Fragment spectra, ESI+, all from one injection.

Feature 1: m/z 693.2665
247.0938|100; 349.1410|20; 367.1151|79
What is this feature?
Tentative formulas, best first: C39H42NaO10+ 0.57. If right, neutral C39H42O10, [M+Na]+. Elutes at 5.2 min.

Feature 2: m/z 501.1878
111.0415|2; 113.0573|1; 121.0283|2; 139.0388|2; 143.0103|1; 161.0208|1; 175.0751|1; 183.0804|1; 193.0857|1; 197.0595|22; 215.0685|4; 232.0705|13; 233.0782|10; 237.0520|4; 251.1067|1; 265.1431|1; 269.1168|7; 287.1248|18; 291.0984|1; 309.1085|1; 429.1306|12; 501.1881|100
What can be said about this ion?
Ion formula probably C25H34KO8+. This ion alone may not settle the call. Elutes at 5.3 min.

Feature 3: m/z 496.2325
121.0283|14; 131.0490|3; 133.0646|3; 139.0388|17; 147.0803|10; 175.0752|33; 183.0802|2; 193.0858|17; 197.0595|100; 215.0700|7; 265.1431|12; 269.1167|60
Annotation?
Ion formula probably C28H34NO7+. This ion alone may not settle the call. Elutes at 5.3 min.

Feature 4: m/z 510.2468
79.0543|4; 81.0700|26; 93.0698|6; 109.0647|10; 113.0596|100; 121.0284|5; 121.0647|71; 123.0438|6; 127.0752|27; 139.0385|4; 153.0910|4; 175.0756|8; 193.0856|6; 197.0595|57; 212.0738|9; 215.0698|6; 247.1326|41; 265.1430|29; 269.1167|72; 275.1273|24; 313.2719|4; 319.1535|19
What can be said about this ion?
Ion formula probably C27H37NNaO7+. This ion alone may not settle the call. Elutes at 5.4 min.

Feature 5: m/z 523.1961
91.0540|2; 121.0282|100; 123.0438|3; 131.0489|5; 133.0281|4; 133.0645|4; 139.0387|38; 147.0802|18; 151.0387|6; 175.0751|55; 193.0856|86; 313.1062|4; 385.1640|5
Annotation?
Fragments with one fitting formula: 139.0387 C7H7O3+. Tentative formulas, best first: C29H31O9+ 0.83. Elutes at 5.4 min.

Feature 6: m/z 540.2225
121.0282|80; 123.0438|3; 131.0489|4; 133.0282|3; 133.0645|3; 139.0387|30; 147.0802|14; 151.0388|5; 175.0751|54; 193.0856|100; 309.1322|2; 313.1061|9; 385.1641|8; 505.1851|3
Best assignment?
Fragments with one fitting formula: 139.0387 C7H7O3+. Tentative formulas, best first: C29H34NO9+ 0.82. Elutes at 5.5 min.

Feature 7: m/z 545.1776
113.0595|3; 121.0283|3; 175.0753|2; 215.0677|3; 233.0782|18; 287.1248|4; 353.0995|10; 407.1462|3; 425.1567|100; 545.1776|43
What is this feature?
Ion formula probably C29H30NaO9+. Elutes at 5.5 min.

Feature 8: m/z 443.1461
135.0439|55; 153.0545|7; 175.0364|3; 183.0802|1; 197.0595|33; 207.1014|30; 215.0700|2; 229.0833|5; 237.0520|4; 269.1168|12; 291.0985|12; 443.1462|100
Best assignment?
Ion formula probably C25H24NaO6+. Elutes at 5.6 min.

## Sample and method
Organism or sample type: Homo sapiens
MS platform: Q Exactive
Method: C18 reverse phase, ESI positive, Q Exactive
Material: tooth powder
Extract: methanol-water (1:1)
Clinical group: no disease reported
Dataset: phase2 1000 teeth
